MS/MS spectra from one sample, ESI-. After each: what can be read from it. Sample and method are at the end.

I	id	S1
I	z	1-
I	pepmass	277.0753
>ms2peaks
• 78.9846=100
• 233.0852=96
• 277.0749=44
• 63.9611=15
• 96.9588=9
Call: Best ion formula, uncertain: C11H17O6S-. (p = 0.63). Elutes at 79 s. Collision energy 30.
Fragment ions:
78.9846 = CH3O2S- (loss of C10H14O4)
96.9588 = HO4S- (loss of C11H16O2)
277.0749 = C11H17O6S- (precursor)
Candidates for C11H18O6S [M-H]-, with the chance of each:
11% 2-(1,9-dioxaspiro[5.5]undecan-4-ylsulfonyl)acetic acid, O=C(O)CS(=O)(=O)C1CCOC2(CCOCC2)C1
3% C=C(C(=O)O)C(CCCCCS(C)(=O)=O)C(=O)O (in silico)
86% not listed

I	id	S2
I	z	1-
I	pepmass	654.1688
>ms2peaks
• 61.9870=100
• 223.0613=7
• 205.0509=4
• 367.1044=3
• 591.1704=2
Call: Candidate ion formulas, none certain: C28H32NO17-, score 0.52; C29H36NO12S2-, score 0.08. Elutes at 86 s. Collision energy 30.

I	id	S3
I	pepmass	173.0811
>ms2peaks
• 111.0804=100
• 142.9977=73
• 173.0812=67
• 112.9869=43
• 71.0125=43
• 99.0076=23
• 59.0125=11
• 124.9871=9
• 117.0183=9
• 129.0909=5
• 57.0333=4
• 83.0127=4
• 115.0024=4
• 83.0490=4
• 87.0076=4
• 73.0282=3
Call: C8H13O4-; most likely C8H14O4 as [M-H]-. No structure assigned. (p = 0.87) The spectrum may be mixed. Elutes at 90 s. Collision energy 30.
Fragment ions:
57.0333 = C3H5O- (loss of C5H8O3)
59.0125 = C2H3O2- (loss of C6H10O2)
71.0125 = C3H3O2- (loss of C5H10O2)
83.0127 = C4H3O2- (loss of C4H10O2)
99.0076 = C4H3O3- (loss of C4H10O)
111.0804 = C7H11O- (loss of CH2O3)
117.0183 = C4H5O4- (loss of C4H8)
129.0909 = C7H13O2- (loss of CO2)
173.0812 = C8H13O4- (precursor)
Candidates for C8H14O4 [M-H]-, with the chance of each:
22% Suberic acid, O=C(O)CCCCCCC(=O)O
7% 2,4-dimethyladipic acid, CC(CC(=O)O)CC(C)C(=O)O
71% not listed

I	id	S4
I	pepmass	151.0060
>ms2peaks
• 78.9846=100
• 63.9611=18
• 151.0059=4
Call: C4H7O4S-; most likely C4H8O4S as [M-H]-. No structure assigned. (p = 0.82). Elutes at 125 s. Collision energy 30.
Fragment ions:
78.9846 = CH3O2S- (loss of C3H4O2)
151.0059 = C4H7O4S- (precursor)
Candidates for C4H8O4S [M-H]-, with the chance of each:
10% 3-(methylsulfonyl)propanoic acid, CS(=O)(=O)CCC(=O)O
90% not listed

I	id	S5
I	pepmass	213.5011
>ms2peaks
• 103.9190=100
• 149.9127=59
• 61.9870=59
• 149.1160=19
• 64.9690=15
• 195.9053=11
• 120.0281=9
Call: Likely inorganic or metal-containing ion. (p = 0.65). Elutes at 137 s. Collision energy 30.

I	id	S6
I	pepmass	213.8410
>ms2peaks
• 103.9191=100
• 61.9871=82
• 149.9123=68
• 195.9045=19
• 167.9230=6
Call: Likely inorganic or metal-containing ion. (p = 0.65) The spectrum may be mixed. Elutes at 143 s. Collision energy 30.

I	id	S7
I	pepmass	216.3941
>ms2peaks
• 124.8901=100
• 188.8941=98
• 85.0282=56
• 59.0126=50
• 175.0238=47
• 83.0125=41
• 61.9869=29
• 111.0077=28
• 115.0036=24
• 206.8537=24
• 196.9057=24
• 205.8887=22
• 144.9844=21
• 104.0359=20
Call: Not annotated. Elutes at 163 s. Collision energy 30.

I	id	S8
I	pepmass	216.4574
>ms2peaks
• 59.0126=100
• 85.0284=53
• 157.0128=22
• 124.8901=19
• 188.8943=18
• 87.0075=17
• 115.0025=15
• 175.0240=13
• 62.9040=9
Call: No confident match or formula. Elutes at 171 s. Collision energy 30.

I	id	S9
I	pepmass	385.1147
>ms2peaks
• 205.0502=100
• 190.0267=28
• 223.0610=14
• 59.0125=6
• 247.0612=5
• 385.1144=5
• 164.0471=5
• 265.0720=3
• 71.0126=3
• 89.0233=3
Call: C17H21O10-; most likely C17H22O10 as [M-H]-. No structure assigned. Elutes at 177 s. Collision energy 30.

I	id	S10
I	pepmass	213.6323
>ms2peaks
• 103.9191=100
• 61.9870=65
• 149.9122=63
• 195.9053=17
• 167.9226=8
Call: Likely inorganic or metal-containing ion. (p = 0.80). Elutes at 206 s. Collision energy 30.

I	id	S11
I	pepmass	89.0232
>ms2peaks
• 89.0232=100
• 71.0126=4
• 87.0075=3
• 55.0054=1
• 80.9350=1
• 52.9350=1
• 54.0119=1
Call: Losses from the precursor: H2O to 71.0126. Small ions: 87.0075 C3H3O3-, 71.0126 C3H3O2-. Elutes at 220 s. Collision energy 30.

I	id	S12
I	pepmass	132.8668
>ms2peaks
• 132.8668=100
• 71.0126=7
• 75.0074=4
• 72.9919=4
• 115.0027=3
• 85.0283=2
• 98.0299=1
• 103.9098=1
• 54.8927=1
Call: Unassigned. The spectrum may be mixed. Elutes at 249 s. Collision energy 30.

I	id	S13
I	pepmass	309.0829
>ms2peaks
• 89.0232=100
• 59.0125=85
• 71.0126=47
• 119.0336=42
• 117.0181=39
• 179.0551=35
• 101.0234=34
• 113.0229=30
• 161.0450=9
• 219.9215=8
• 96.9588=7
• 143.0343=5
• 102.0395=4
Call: C11H17O10-; most likely C11H18O10 as [M-H]-. No structure assigned. (p = 0.72). Elutes at 270 s. Collision energy 30.
Fragment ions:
59.0125 = C2H3O2-
71.0126 = C3H3O2-
89.0232 = C3H5O3-
101.0234 = C4H5O3-
113.0229 = C5H5O3- (loss of C6H12O7)
117.0181 = C4H5O4- (loss of C7H12O6)
119.0336 = C4H7O4- (loss of C7H10O6)
143.0343 = C6H7O4- (loss of C5H10O6)
161.0450 = C6H9O5- (loss of C5H8O5)
179.0551 = C6H11O6- (loss of C5H6O4)

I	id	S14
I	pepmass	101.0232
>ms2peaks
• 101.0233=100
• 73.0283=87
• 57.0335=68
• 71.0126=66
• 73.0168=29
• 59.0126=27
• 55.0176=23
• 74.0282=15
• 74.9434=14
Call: Losses from the precursor: CO to 73.0283, CH2O to 71.0126, C2H2O to 59.0126, CO2 to 57.0335. Small ions: 73.0283 C3H5O2-, 71.0126 C3H3O2-, 59.0126 C2H3O2-, 57.0335 C3H5O-, 55.0176 C3H3O-. Elutes at 282 s. Collision energy 30.

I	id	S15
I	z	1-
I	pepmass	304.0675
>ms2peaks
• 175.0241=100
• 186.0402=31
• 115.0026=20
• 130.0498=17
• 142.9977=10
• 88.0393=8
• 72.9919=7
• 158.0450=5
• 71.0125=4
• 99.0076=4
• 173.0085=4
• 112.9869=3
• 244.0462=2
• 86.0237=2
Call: C11H14NO9-; most likely C11H15NO9 as [M-H]-. No structure assigned. (p = 0.77). Elutes at 286 s. Collision energy 30.
Fragment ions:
71.0125 = C3H3O2-
72.9919 = C2HO3-
88.0393 = C3H6NO2-
99.0076 = C4H3O3-
115.0026 = C4H3O4- (loss of C7H11NO5)
130.0498 = C5H8NO3- (loss of C6H6O6)
142.9977 = C5H3O5- (loss of C6H11NO4)
158.0450 = C6H8NO4- (loss of C5H6O5)
175.0241 = C6H7O6- (loss of C5H7NO3)
186.0402 = C7H8NO5- (loss of C4H6O4)

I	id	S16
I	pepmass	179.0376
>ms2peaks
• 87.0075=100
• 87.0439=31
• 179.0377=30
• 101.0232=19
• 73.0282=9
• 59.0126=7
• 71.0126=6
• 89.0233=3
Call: C6H11O4S-; most likely C6H12O4S as [M-H]-. No structure assigned. Likely class: Organooxygen compounds. (p = 0.86). Elutes at 291 s. Collision energy 30.
Fragment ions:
59.0126 = C2H3O2- (loss of C4H8O2S)
71.0126 = C3H3O2- (loss of C3H8O2S)
73.0282 = C3H5O2- (loss of C3H6O2S)
87.0075 = C3H3O3- (loss of C3H8OS)
87.0439 = C4H7O2- (loss of C2H4O2S)
101.0232 = C4H5O3- (loss of C2H6OS)
179.0377 = C6H11O4S- (precursor)
Candidates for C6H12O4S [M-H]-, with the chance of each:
43% 1,3,4-trihydroxy-5-methylsulfanylpentan-2-one, CSCC(O)C(O)C(=O)CO
14% S5-methyl-5-thio-ribose, CSCC1OC(O)C(O)C1O
6% 6-methylthiane-2,3,4,5-tetrol, CC1SC(O)C(O)C(O)C1O
4% 5-methylsulfanylcyclopentane-1,2,3,4-tetrol, CSC1C(O)C(O)C(O)C1O
4% 2-(hydroxymethyl)-5-methylsulfanyloxolane-3,4-diol, CSC1OC(CO)C(O)C1O
29% not listed

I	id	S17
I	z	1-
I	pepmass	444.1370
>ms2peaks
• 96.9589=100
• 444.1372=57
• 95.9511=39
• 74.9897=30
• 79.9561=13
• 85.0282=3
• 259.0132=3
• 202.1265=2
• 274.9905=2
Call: Candidate ion formulas, none certain: C18H27N3O6PS-, score 0.17. Elutes at 292 s. Collision energy 30.

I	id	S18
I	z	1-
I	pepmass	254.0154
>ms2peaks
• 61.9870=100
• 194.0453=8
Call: Likely inorganic or metal-containing ion. (p = 0.65). Elutes at 292 s. Collision energy 30.

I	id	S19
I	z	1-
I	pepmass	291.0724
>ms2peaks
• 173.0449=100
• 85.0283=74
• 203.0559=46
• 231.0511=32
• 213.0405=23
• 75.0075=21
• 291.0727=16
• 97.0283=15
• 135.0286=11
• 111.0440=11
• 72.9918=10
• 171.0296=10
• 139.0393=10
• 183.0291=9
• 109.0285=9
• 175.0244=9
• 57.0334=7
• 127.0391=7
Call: Candidate ion formulas, none certain: C12H11N4O5-, score 0.12. Small ions: 139.0393 C7H7O3-, 85.0283 C4H5O2-, 75.0075 C2H3O3-, 72.9918 C2HO3-, 57.0334 C3H5O-. Elutes at 300 s. Collision energy 30.

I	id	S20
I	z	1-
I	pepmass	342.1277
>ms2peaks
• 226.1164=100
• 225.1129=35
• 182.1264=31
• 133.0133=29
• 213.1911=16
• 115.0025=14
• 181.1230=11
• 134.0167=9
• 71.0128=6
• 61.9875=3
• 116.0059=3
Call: Best ion formula, uncertain: C16H21O8-. The selected precursor is its M+1 isotope peak. Elutes at 342 s. Collision energy 30.

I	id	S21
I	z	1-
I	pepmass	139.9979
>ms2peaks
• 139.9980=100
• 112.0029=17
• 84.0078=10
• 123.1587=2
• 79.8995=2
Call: C5H2NO4-; most likely C5H3NO4 as [M-H]-. No structure assigned. This scan alone may not settle the call. (p = 0.71). Elutes at 365 s. Collision energy 30.
Fragment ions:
84.0078 = C3H2NO2- (loss of C2O2)
112.0029 = C4H2NO3- (loss of CO)
139.9980 = C5H2NO4- (precursor)

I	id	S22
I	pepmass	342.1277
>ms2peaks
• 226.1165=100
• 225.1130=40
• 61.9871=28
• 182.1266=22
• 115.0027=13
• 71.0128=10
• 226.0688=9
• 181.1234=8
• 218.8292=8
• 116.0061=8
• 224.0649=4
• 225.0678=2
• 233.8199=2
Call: Best ion formula, uncertain: C16H21O8-. The selected precursor is its M+1 isotope peak. Elutes at 369 s. Collision energy 30.

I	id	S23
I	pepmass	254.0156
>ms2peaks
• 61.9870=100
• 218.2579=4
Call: Likely inorganic or metal-containing ion. (p = 0.65). Elutes at 374 s. Collision energy 30.

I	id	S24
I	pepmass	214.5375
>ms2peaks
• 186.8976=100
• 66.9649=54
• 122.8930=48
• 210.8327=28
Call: Likely inorganic or metal-containing ion. (p = 0.65). Elutes at 377 s. Collision energy 30.

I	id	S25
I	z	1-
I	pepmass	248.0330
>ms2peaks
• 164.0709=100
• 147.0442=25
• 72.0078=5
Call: Candidate ion formulas, none certain: C9H11ClNO5-, score 0.20. Small ions: 72.0078 C2H2NO2-. Elutes at 406 s. Collision energy 30.

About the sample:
Organism or sample type: Arabidopsis thaliana
Instrument: Thermo Q Exactive HF hybrid Orbitrap
Sample metadata: material: plant tissue; method: HILIC amide, negative mode
Data set: Arabidopsis Nit1 knockout metabolomics
Accession: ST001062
